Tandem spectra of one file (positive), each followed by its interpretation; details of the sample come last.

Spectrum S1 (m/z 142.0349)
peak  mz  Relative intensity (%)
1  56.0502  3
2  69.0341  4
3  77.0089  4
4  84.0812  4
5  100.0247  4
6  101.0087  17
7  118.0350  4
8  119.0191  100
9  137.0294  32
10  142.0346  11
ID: Reads as magnesium adduct ion (MgC4H8NO3+). Collision energy 27.5.

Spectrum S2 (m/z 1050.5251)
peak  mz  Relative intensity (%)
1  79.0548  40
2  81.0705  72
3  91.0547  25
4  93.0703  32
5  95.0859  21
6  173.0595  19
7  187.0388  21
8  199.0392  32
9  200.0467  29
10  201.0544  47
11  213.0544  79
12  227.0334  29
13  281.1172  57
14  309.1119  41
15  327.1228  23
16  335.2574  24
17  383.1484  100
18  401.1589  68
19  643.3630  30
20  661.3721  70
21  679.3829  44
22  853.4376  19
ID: Best ion formula, uncertain: C53H80NO20+. Collision energy 27.5.
Fragment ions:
79.0548 C6H7+
81.0705 C6H9+
91.0547 C7H7+
93.0703 C7H9+
95.0859 C7H11+
173.0595 C11H9O2+
187.0388 C11H7O3+
199.0392 C12H7O3+
200.0467 C12H8O3+•
201.0544 C12H9O3+
213.0544 C13H9O3+
227.0334 C13H7O4+
281.1172 C18H17O3+
309.1119 C19H17O4+
327.1228 C19H19O5+
383.1484 C22H23O6+
401.1589 C22H25O7+
643.3630 C40H51O7+
679.3829 C40H55O9+
853.4376 C47H65O14+ loss of C6H15NO6

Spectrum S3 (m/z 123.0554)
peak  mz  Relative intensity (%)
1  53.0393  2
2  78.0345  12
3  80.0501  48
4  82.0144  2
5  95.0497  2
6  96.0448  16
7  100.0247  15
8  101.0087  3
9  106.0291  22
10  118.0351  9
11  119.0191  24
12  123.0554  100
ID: [M+H]+ of C6H6N2O, probably Nicotinamide, NC(=O)c1cccnc1. Class: Pyridines and derivatives. Collision energy 27.5.
Fragment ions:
78.0345 C5H4N+ loss of CH3NO
80.0501 C5H6N+ loss of HNCO
96.0448 C5H6NO+ loss of HCN
106.0291 C6H4NO+ loss of NH3
123.0554 C6H7N2O+ (precursor)
Candidates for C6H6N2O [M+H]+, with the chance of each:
Nicotinamide, NC(=O)c1cccnc1 0.87
4H-pyridine-4-carboxamide, NC(=O)C1C=C=NC=C1 0.05
none of these 0.08

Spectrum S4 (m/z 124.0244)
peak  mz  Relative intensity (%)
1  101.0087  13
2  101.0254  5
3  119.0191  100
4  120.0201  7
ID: Reads as magnesium adduct ion (MgC4H6NO2+). Collision energy 27.5.

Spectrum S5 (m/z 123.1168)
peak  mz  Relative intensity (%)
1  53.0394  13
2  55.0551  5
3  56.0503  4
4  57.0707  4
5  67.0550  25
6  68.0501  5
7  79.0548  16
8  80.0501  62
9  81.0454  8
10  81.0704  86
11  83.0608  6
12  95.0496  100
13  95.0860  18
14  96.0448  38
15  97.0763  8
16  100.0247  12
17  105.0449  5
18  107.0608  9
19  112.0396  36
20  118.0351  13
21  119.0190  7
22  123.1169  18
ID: Ion formula C9H15+; adduct and structure open. Collision energy 27.5.

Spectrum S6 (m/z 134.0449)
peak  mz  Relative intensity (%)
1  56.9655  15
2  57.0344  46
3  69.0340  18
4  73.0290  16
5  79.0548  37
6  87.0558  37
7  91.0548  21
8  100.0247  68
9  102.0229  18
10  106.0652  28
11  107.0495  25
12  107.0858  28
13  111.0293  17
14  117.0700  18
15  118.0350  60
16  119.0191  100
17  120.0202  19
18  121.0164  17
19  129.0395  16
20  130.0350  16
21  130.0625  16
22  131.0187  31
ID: By mass alone: 73.0290 C3H5O2+, 69.0340 C4H5O+. No confident formula. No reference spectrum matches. Collision energy 27.5.

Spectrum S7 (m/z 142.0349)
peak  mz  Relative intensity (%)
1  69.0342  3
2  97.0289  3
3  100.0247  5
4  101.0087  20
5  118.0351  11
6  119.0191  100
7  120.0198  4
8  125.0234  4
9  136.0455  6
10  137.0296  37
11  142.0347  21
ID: Reads as magnesium adduct ion (MgC4H8NO3+). Collision energy 27.5.

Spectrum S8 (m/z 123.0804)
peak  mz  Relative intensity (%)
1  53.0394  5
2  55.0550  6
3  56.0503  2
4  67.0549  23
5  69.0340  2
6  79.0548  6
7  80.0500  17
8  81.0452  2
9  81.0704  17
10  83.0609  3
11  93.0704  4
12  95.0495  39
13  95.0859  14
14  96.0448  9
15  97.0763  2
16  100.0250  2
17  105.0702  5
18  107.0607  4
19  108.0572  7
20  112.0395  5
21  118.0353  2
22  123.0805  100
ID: Ion C8H11O+, likely [M+H]+ of C8H10O; structure open. Collision energy 27.5.
Fragment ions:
53.0394 C4H5+ loss of C4H6O
55.0550 C4H7+ loss of C4H4O
67.0549 C5H7+ loss of C3H4O
69.0340 C4H5O+ loss of C4H6
79.0548 C6H7+ loss of C2H4O
81.0704 C6H9+ loss of C2H2O
93.0704 C7H9+ loss of CH2O
95.0495 C6H7O+ loss of C2H4
95.0859 C7H11+ loss of CO
105.0702 C8H9+ loss of H2O
108.0572 C7H8O+•
123.0805 C8H11O+ (precursor)
Candidates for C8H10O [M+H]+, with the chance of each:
4-Ethylphenol, CCc1ccc(O)cc1 0.06
2-Phenylethanol, OCCc1ccccc1 0.03
2-Ethylphenol, CCc1ccccc1O 0.03
none of these 0.88

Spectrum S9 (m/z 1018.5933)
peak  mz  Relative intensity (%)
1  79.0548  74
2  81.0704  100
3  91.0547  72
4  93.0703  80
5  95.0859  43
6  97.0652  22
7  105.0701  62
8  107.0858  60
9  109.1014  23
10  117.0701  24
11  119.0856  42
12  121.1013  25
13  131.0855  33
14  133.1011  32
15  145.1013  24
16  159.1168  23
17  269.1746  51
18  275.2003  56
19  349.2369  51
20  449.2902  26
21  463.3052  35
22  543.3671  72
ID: Best ion formula, uncertain: C51H88NO19+. Collision energy 27.5.
Fragment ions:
79.0548 C6H7+
81.0704 C6H9+
91.0547 C7H7+
93.0703 C7H9+
95.0859 C7H11+
97.0652 C6H9O+
105.0701 C8H9+
107.0858 C8H11+
109.1014 C8H13+
117.0701 C9H9+
119.0856 C9H11+
121.1013 C9H13+
131.0855 C10H11+
133.1011 C10H13+
145.1013 C11H13+
159.1168 C12H15+
269.1746 C15H25O4+
275.2003 C18H27O2+
349.2369 C21H33O4+
449.2902 C26H41O6+
463.3052 C27H43O6+

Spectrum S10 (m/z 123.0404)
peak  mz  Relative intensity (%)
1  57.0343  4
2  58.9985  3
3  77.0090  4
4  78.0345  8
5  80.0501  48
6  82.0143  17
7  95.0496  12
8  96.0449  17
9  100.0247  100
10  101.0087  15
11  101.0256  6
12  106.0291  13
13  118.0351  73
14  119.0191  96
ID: Reads as magnesium adduct ion (MgC4H7N2O+). Collision energy 27.5.

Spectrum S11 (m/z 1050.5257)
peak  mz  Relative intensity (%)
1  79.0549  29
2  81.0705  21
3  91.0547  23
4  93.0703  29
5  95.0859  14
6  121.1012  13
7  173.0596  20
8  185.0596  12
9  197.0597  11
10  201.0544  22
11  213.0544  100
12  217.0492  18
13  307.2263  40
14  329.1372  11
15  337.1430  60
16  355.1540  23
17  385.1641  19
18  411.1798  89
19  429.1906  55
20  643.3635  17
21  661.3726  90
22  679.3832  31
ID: By mass alone: 121.1012 C9H13+, 95.0859 C7H11+, 93.0703 C7H9+, 91.0547 C7H7+, 81.0705 C6H9+. No confident formula. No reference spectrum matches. Collision energy 27.5.

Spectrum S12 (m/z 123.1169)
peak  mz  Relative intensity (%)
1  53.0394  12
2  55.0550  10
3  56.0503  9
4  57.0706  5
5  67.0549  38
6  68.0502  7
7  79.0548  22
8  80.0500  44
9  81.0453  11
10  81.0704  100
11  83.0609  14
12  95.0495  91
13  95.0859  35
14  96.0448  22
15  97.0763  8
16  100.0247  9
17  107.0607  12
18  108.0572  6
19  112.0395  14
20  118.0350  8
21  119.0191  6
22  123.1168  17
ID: Best ion formula, uncertain: C9H15+. The call may need more than this one scan. Collision energy 27.5.

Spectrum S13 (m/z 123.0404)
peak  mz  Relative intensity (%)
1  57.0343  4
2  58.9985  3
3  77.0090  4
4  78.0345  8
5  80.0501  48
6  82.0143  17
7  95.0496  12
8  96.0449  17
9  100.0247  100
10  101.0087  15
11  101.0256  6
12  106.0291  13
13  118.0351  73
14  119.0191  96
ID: Reads as magnesium adduct ion (MgC4H7N2O+). Collision energy 27.5.

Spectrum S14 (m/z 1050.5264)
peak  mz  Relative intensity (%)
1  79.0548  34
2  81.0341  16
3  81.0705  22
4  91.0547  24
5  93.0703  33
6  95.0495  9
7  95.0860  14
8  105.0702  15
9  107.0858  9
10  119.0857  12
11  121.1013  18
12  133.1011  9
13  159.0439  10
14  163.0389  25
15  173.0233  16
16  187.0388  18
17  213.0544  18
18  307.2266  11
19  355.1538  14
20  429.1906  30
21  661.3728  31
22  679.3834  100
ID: By mass alone: 133.1011 C10H13+, 121.1013 C9H13+, 119.0857 C9H11+, 107.0858 C8H11+, 105.0702 C8H9+, 95.0860 C7H11+, 95.0495 C6H7O+, 93.0703 C7H9+, 91.0547 C7H7+, 81.0705 C6H9+, 81.0341 C5H5O+, 79.0548 C6H7+. No confident formula. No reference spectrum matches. Collision energy 27.5.

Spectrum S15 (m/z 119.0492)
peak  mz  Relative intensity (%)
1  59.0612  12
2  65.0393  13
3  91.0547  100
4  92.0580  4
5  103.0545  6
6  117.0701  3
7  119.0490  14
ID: Ion formula C8H7O+; adduct and structure open. Collision energy 27.5.
Fragment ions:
65.0393 C5H5+ loss of C3H2O
91.0547 C7H7+ loss of CO
119.0490 C8H7O+ (precursor)
Candidates, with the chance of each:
Phenylacetic acid, O=C(O)Cc1ccccc1 as [M+H-H2O]+ 0.30
4-ethenylidenecyclohexa-2,5-dien-1-one, C=C=C1C=CC(=O)C=C1 as [M+H]+ 0.04
none of these 0.66

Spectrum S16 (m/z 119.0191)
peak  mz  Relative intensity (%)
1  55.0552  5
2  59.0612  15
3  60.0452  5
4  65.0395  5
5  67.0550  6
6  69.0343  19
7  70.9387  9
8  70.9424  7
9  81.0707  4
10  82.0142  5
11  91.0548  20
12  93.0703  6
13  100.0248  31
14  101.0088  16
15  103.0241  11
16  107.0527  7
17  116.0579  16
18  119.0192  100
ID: Neutral losses: H2O to 101.0088. No confident formula. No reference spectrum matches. Collision energy 27.5.

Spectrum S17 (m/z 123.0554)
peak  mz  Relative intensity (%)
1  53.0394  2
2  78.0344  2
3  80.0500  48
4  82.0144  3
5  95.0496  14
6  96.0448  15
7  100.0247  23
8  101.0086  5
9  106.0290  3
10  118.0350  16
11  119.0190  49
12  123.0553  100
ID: [M+H]+ of C6H6N2O, probably Nicotinamide, NC(=O)c1cccnc1. Collision energy 27.5.

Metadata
Species named by the depositors: Oenanthe javanica
Mass spectrometer: Q Exactive
Project: Reference metabolome of Oenanthe javanica, several tissues, redundant spectra removed
